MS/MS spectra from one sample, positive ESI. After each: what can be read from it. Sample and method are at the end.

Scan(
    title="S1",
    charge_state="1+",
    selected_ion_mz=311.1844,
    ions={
    57.070: (11, "C4H9+"),
    91.927: 1,
    93.070: 1,
    95.049: 1,
    95.085: 2,
    97.065: 1,
    111.044: 4,
    133.101: 1,
    153.054: (10, "C8H9O3+"),
    181.049: (5, "C9H9O4+"),
    181.122: 1,
    191.106: 3,
    209.117: (100, "C12H17O3+"),
    210.120: 9,
    237.112: (68, "C13H17O4+"),
    237.920: 1,
    238.115: 6,
    255.122: (17, "C13H19O5+"),
    293.174: 2,
    293.209: 1,
    293.239: 2,
    311.184: (5, "precursor")
}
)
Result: Ion C17H27O5+, likely [M+H]+ of C17H26O5; structure open. (p = 0.82). Retention time: 10.5 min.

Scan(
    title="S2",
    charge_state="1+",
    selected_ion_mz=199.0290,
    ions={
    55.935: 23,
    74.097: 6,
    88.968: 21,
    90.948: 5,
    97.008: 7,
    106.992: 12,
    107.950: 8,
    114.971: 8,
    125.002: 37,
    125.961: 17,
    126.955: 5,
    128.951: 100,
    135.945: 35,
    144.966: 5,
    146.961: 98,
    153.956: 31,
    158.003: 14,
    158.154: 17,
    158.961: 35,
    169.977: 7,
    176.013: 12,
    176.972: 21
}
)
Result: Reads as inorganic or metal-containing ion. (p = 0.80). Retention time: 10.4 min.

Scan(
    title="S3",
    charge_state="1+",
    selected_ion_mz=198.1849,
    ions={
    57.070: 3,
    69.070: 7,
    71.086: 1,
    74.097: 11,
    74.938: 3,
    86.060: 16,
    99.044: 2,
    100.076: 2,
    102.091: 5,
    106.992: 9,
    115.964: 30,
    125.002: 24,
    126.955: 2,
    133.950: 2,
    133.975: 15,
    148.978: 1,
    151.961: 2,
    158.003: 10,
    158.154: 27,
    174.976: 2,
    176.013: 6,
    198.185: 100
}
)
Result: Tentative composition C12H24NO+. This scan alone may not settle the call. Retention time: 10.6 min.

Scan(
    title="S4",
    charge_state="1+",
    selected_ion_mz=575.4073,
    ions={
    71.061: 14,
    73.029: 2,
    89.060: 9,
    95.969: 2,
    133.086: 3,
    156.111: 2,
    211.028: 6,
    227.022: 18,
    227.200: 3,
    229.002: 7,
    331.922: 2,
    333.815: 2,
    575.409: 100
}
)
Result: Unknown. Retention time: 10.5 min.

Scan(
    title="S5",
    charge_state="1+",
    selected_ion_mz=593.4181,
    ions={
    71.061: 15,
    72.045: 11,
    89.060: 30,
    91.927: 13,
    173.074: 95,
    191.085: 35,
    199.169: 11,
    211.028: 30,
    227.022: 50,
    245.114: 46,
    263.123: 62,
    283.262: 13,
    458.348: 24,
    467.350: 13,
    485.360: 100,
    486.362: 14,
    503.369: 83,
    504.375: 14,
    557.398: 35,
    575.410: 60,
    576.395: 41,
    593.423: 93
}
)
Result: Tentative formulas, best first: C30H61N2O7S+ (score 0.62, explains 97%). If C30H61N2O7S+: main product ions: 576.395 C30H58NO7S+, 575.410 C30H59N2O6S+, 557.398 C30H57N2O5S+, 485.360 C26H49N2O6+, 467.350 C23H51N2O5S+, 458.348 C25H48NO6+, 283.262 C18H35O2+, 263.123 C10H19N2O6+, 245.114 C10H17N2O5+, 227.022 C6H11O7S+, 211.028 C6H11O6S+, 199.169 C12H23O2+, 173.074 C7H13N2OS+, 72.045 C3H6NO+, 71.061 C3H7N2+. Neutral losses: H2O to 575.410, 2 H2O to 557.398. Retention time: 10.4 min.

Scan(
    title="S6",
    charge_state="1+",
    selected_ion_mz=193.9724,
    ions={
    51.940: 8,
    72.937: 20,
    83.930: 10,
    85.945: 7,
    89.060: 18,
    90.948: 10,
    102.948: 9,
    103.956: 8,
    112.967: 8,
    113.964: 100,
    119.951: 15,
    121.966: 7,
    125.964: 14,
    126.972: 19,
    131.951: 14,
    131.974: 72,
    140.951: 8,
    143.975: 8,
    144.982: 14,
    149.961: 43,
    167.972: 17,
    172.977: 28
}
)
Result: Reads as inorganic or metal-containing ion. (p = 0.80). Retention time: 10.4 min.

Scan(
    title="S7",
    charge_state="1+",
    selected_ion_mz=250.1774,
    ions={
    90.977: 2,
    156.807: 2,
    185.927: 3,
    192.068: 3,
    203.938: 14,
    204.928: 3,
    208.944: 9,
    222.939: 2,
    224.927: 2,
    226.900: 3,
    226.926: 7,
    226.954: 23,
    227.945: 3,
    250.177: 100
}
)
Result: Reads as inorganic or metal-containing ion. (p = 0.80). Retention time: 10.4 min.

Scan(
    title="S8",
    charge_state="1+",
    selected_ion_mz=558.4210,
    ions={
    57.034: 3,
    57.070: 2,
    59.050: (100, "C3H7O+"),
    87.044: 3,
    89.060: (25, "C4H9O2+"),
    95.085: 2,
    101.096: 2,
    107.070: 2,
    115.076: (4, "C6H11O2+"),
    117.091: (37, "C6H13O2+"),
    130.955: 2,
    133.086: (14, "C6H13O3+"),
    136.954: 2,
    171.138: (96, "C10H19O2+"),
    172.141: 5,
    175.132: (17, "C9H19O3+"),
    177.113: 3,
    227.200: (4, "C14H27O2+"),
    343.382: 2,
    379.125: 2
}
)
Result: [M+NH4]+ of C27H56O10; best candidate, uncertain: PPG (9), CC(O)COC(C)COC(C)COC(C)COC(C)COC(C)COC(C)COC(C)COC(C)CO. (p = 0.63). Retention time: 10.4 min.
Possible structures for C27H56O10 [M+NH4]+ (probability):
- PPG (9), CC(O)COC(C)COC(C)COC(C)COC(C)COC(C)COC(C)COC(C)COC(C)CO (63%)
- something else (37%)

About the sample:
MS platform: Q Exactive
Run type: blank
Method: Luna 1.6 um C18 PS
Title: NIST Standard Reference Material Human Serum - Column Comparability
Tags: GNPS, NIST, Serum, Chromatography
Accession: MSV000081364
